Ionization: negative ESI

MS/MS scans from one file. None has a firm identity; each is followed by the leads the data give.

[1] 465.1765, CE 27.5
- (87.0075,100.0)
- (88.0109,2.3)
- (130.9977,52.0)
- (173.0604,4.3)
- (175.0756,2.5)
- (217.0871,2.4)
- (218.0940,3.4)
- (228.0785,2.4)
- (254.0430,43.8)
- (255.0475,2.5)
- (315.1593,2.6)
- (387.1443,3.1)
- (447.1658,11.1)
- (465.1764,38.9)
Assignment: Ion C23H29O10-, likely [M-H]- of C23H30O10; structure open. (p = 0.92).
Peak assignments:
465.1764 precursor
447.1658 C23H27O9-
254.0430 C11H10O7-•
173.0604 C11H9O2-
130.9977 C4H3O5-

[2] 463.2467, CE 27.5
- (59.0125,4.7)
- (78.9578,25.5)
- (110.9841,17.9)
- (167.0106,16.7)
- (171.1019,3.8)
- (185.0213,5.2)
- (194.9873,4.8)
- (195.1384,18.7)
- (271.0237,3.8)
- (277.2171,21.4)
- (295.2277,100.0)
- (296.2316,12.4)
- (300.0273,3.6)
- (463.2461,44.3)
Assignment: Ion C22H40O8P-, likely [M-H]- of C22H41O8P; structure open. (p = 0.83).
Chance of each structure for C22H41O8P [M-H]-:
0.17 CCCCCC1OC1CC=CCCCCCCCC(=O)OCC(O)COP(=O)(O)OC (in silico)
0.03 CCCCCC(O)C=CC=CCCCCCCCC(=O)OC(CO)COP(=O)(O)OC (in silico)
0.80 none of these
Peak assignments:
463.2461 precursor
295.2277 C18H31O3-
277.2171 C18H29O2-
195.1384 C12H19O2-
185.0213 C4H10O6P-
167.0106 C4H8O5P-

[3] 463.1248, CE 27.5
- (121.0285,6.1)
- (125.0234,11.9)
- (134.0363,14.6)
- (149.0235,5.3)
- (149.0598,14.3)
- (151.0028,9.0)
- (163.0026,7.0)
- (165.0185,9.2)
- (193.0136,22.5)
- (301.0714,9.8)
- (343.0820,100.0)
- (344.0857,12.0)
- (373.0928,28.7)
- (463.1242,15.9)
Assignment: Tentative formulas, best first: C23H19N4O7-, score 0.09.

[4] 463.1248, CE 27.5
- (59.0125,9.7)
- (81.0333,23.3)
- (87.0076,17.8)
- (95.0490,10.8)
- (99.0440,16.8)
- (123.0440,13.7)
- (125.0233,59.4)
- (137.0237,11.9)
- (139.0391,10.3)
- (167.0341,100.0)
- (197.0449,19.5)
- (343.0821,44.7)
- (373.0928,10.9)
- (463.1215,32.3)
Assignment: Ion C22H23O11-, likely [M-H]- of C22H24O11; structure open. (p = 0.76).
Peak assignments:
463.1215 precursor
373.0928 C19H17O8-
343.0821 C18H15O7-
197.0449 C9H9O5-
167.0341 C8H7O4-
139.0391 C7H7O3-
137.0237 C7H5O3-

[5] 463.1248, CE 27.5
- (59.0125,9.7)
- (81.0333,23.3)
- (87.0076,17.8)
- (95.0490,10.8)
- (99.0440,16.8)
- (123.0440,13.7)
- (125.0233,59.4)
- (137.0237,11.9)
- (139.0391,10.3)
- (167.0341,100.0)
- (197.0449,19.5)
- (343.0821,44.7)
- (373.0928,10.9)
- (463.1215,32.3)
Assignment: Ion C22H23O11-, likely [M-H]- of C22H24O11; structure open. (p = 0.76).
Peak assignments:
463.1215 precursor
373.0928 C19H17O8-
343.0821 C18H15O7-
197.0449 C9H9O5-
167.0341 C8H7O4-
139.0391 C7H7O3-
137.0237 C7H5O3-

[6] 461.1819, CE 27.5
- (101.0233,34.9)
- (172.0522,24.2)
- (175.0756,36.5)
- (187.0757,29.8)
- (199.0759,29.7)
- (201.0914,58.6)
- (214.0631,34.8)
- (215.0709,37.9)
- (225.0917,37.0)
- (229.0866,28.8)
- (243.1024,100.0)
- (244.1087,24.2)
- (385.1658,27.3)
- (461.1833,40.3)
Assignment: Ion formula probably C24H29O9-. (p = 0.59).
Peak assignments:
461.1833 precursor
385.1658 C22H25O6-
243.1024 C15H15O3-
229.0866 C14H13O3-
225.0917 C15H13O2-
215.0709 C13H11O3-
214.0631 C13H10O3-•
201.0914 C13H13O2-
199.0759 C13H11O2-
187.0757 C12H11O2-
175.0756 C11H11O2-
172.0522 C11H8O2-•

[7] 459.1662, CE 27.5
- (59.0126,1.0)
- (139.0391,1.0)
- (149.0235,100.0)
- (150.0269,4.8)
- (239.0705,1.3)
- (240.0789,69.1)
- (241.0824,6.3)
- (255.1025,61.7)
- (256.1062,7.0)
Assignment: Unknown.

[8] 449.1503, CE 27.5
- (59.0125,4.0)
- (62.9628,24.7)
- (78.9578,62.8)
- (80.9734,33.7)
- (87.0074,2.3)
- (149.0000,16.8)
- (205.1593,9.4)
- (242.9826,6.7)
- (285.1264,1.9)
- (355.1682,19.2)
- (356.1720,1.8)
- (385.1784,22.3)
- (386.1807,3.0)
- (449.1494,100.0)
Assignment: Ion C19H31O8P2-, likely [M-H]- of C19H32O8P2; structure open.

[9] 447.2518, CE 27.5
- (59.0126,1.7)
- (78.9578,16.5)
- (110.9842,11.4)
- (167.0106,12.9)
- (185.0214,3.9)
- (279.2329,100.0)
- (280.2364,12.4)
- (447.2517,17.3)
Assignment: Tentatively CCCCCC=CCC=CCCCCCCCC(=O)OCC(O)COP(=O)(O)OC or a related isomer (C22H41O7P, [M-H]-). (p = 0.54).
Chance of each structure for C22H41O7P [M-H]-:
0.54 CCCCCC=CCC=CCCCCCCCC(=O)OCC(O)COP(=O)(O)OC
0.06 CCCCCC=CCC=CCCCCCCCC(=O)OC(CO)COP(=O)(O)OC (in silico)
0.40 none of these
Peak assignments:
447.2517 precursor
279.2329 C18H31O2-
167.0106 C4H8O5P-

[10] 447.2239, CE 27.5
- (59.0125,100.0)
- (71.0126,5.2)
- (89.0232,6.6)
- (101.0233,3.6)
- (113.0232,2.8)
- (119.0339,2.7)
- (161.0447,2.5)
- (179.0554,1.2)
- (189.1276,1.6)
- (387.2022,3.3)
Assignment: Tentative formulas, best first: C22H31N4O6-, score 0.12.

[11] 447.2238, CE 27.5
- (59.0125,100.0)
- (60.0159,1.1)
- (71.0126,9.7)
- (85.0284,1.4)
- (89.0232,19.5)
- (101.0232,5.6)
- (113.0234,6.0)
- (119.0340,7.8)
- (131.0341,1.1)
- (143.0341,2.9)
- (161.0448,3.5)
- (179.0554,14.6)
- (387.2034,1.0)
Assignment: Tentative formulas, best first: C22H31N4O6-, score 0.14.

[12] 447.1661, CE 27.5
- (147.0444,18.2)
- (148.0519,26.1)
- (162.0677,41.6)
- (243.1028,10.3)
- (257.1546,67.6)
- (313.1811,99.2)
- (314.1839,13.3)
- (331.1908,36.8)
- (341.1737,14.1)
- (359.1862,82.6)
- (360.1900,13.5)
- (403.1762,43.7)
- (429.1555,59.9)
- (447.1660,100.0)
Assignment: Ion C23H27O9-, likely [M-H]- of C23H28O9; structure open. (p = 0.78).
Chance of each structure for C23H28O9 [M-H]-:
0.38 6,7-dideoxy-squalestatin H5, CC(=CC(C)Cc1ccccc1)CCC12CCC(C(=O)O)(O1)C(O)(C(=O)O)C(C(=O)O)O2
0.03 CC12CC3OC34C(C(C(=O)O)CC3=CC(=O)CCC34C(=O)O)C1CCC2(O)CCC(=O)O (in silico)
0.59 none of these
Peak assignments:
447.1660 precursor
429.1555 C23H25O8-
403.1762 C22H27O7-
359.1862 C21H27O5-
331.1908 C20H27O4-
313.1811 C20H25O3-
257.1546 C17H21O2-
243.1028 C15H15O3-
162.0677 C10H10O2-•
147.0444 C9H7O2-

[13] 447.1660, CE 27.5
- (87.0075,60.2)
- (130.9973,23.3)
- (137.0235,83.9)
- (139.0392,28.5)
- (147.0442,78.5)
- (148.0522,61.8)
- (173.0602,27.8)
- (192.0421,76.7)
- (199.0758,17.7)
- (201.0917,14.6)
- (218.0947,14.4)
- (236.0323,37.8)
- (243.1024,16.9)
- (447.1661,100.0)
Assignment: Unassigned.

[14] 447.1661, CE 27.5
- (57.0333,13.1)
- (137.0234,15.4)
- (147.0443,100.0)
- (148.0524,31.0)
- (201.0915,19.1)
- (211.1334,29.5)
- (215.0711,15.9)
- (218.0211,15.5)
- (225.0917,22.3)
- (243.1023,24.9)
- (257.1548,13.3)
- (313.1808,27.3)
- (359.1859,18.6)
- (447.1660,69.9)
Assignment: Ion formula probably C23H27O9-. (p = 0.59).
Peak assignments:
447.1660 precursor
359.1859 C21H27O5-
313.1808 C20H25O3-
257.1548 C17H21O2-
243.1023 C15H15O3-
225.0917 C15H13O2-
218.0211 C11H6O5-•
215.0711 C13H11O3-
211.1334 C12H19O3-
201.0915 C13H13O2-
148.0524 C9H8O2-•
147.0443 C9H7O2-

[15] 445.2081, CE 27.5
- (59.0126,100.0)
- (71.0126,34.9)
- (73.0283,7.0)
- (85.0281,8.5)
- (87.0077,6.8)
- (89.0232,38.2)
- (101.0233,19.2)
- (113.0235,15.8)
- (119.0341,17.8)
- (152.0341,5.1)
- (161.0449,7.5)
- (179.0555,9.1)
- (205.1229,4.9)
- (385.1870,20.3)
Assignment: Tentative formulas, best first: C22H29N4O6-, score 0.08. Mass differences fit C2H4O2 to 385.1870.
